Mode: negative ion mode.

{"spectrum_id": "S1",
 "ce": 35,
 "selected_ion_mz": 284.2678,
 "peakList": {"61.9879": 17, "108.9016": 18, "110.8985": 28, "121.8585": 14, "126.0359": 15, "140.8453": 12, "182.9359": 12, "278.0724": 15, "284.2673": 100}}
Best ion formula, uncertain: C18H35O2-. The selected precursor is its M+1 isotope peak. RT 21.9 min.

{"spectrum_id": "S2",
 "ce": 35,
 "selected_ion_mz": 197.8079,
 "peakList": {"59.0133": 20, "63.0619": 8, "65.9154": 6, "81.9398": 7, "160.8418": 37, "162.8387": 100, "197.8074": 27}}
Reads as inorganic or metal-containing ion. Confidence 0.80. RT 21.9 min.

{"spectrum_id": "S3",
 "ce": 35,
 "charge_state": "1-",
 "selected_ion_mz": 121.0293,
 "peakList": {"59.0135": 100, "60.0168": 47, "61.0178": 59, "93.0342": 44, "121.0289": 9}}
C7H5O2-; most likely C7H6O2 as [M-H]-. No structure assigned. RT 22.0 min.

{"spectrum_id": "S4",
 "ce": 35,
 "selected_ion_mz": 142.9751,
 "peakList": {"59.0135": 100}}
Best ion formula, uncertain: C2H4ClO5-. Another ion of the same compound would help confirm this. Confidence 0.63. The spectrum may be mixed. RT 21.9 min.

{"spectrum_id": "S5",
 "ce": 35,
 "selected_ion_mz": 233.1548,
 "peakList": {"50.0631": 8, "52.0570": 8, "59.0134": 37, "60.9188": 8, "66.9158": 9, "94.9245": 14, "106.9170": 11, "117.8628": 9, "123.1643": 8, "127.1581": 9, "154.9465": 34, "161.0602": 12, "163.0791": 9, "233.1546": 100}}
Best ion formula, uncertain: C15H21O2-. RT 21.9 min.

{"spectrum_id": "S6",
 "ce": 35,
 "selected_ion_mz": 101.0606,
 "peakList": {"59.0135": [100, "C2H3O2-"], "60.0168": 21, "84.0509": 16, "95.9476": 15, "101.0602": [23, "precursor"]}}
C5H9O2-; most likely C5H10O2 as [M-H]-. No structure assigned. A better scan would help confirm this. Confidence 0.83. RT 22.0 min.

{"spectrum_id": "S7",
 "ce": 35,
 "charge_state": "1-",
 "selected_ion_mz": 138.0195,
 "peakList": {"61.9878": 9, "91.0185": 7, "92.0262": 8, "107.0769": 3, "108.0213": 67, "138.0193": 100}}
Ion formula C6H4NO3-; adduct and structure open. RT 21.9 min.

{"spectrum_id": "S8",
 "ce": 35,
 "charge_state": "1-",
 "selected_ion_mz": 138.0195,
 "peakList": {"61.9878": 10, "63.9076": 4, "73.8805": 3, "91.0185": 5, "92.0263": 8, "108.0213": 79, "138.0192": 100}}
Ion formula C6H4NO3-; adduct and structure open. RT 22.0 min.

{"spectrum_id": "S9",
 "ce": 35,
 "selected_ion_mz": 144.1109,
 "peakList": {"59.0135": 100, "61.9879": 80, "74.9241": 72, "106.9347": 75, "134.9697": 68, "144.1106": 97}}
Ion formula C8H15O2-; adduct and structure open. The selected precursor is its M+1 isotope peak. RT 22.0 min.

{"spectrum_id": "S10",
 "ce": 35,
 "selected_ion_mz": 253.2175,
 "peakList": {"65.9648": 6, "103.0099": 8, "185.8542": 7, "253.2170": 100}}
Best ion formula, uncertain: C16H29O2-. A better scan would help confirm this. RT 22.0 min.

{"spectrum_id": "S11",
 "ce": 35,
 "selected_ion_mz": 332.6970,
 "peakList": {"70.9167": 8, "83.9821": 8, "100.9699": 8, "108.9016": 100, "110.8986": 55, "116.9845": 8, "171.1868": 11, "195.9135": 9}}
Reads as inorganic or metal-containing ion. Confidence 0.65. RT 22.0 min.

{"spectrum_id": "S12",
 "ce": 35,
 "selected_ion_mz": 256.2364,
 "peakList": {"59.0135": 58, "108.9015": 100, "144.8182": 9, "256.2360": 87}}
Ion formula C16H31O2-; adduct and structure open. The selected precursor is its M+1 isotope peak. RT 22.0 min.

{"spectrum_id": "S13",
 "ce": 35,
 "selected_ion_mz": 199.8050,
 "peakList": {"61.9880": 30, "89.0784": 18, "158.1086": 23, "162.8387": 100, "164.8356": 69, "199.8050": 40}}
Reads as inorganic or metal-containing ion. A better scan would help confirm this. Confidence 0.78. RT 21.9 min.

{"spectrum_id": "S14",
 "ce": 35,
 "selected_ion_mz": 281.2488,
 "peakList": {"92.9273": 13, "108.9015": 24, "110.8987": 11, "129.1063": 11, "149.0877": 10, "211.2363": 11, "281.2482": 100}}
Best ion formula, uncertain: C18H33O2-. RT 22.0 min.

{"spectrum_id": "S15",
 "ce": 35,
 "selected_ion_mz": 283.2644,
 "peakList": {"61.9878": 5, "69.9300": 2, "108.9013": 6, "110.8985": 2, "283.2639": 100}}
Best ion formula, uncertain: C18H35O2-. RT 21.9 min.

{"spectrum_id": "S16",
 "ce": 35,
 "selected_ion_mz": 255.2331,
 "peakList": {"59.0135": [43, "C2H3O2-"], "119.8750": 2, "170.1611": 2, "255.2326": [100, "precursor"]}}
C16H31O2-; most likely C16H32O2 as [M-H]-. No structure assigned. Confidence 0.76. RT 22.0 min.
Possible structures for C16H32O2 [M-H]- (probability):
- tetradecan-2-yl acetate, CCCCCCCCCCCCC(C)OC(C)=O, p=0.09
- Tetradecyl acetate, CCCCCCCCCCCCCCOC(C)=O, p=0.08
- tetradecan-6-yl acetate, CCCCCCCCC(CCCCC)OC(C)=O, p=0.07
- tetradecan-7-yl acetate, CCCCCCCC(CCCCCC)OC(C)=O, p=0.06
- other, p=0.70

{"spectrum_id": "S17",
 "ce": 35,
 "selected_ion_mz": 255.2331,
 "peakList": {"59.0135": [32, "C2H3O2-"], "219.8450": 3, "250.8232": 2, "255.2326": [100, "precursor"]}}
C16H31O2-; most likely C16H32O2 as [M-H]-. No structure assigned. Confidence 0.75. RT 21.9 min.
Possible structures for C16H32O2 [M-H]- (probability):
- tetradecan-2-yl acetate, CCCCCCCCCCCCC(C)OC(C)=O, p=0.05
- Tetradecyl acetate, CCCCCCCCCCCCCCOC(C)=O, p=0.05
- tetradecan-6-yl acetate, CCCCCCCCC(CCCCC)OC(C)=O, p=0.04
- tetradecan-7-yl acetate, CCCCCCCC(CCCCCC)OC(C)=O, p=0.04
- other, p=0.82

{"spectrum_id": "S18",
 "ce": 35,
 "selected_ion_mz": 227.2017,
 "peakList": {"59.0135": [63, "C2H3O2-"], "68.0093": 9, "77.0103": 8, "89.9381": 9, "166.1417": 9, "227.2008": [100, "precursor"]}}
C14H27O2-; most likely C14H28O2 as [M-H]-. No structure assigned. Confidence 0.77. RT 22.0 min.
Possible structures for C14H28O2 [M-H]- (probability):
- Dodecyl acetate, CCCCCCCCCCCCOC(C)=O, p=0.25
- other, p=0.75

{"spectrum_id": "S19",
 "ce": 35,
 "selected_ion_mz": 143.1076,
 "peakList": {"59.0135": [100, "C2H3O2-"], "143.1073": [48, "precursor"]}}
C8H15O2-; most likely C8H16O2 as [M-H]-. No structure assigned. Confidence 0.74. RT 21.9 min.
Possible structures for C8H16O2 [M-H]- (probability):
- Hexyl acetate, CCCCCCOC(C)=O, p=0.25
- other, p=0.75

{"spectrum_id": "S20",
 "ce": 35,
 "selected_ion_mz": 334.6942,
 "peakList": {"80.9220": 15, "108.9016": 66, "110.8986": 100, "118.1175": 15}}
Reads as inorganic or metal-containing ion. Confidence 0.65. RT 22.0 min.

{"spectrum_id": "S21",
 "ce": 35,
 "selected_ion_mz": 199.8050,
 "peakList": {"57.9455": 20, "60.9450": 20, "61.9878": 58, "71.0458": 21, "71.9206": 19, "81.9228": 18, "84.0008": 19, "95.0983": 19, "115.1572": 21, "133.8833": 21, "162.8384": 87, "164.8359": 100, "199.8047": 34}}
Reads as inorganic or metal-containing ion. Confidence 0.80. RT 22.0 min.

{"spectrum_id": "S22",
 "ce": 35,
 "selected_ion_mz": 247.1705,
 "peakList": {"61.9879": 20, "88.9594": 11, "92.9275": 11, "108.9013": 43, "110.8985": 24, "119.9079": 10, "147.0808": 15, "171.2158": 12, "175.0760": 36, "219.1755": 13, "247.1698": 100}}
Ion formula C16H23O2-; adduct and structure open. A better scan would help confirm this. RT 21.9 min.

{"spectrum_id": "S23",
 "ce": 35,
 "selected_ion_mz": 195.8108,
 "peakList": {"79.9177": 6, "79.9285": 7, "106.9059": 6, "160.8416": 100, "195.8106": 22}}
Reads as inorganic or metal-containing ion. Confidence 0.65. RT 22.0 min.

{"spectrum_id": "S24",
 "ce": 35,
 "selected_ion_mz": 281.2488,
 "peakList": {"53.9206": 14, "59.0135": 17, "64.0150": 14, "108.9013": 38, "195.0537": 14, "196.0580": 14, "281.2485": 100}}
Ion formula C18H33O2-; adduct and structure open. A better scan would help confirm this. RT 21.9 min.

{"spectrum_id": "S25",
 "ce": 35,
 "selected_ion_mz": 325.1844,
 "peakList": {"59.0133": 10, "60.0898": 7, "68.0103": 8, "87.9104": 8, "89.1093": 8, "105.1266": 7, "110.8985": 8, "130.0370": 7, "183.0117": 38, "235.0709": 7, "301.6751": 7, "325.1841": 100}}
Ion formula C18H29O3S-; adduct and structure open. A better scan would help confirm this. RT 21.9 min.

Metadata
Source: Vibrio cholerae
Instrument: Thermo Fusion Orbitrap
Study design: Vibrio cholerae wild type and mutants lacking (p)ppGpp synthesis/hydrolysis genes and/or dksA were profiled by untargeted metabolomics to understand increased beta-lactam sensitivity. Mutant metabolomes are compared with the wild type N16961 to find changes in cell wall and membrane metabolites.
Strain: N16961 background
Method: hilic neg
Material: bacterial cells
Sample: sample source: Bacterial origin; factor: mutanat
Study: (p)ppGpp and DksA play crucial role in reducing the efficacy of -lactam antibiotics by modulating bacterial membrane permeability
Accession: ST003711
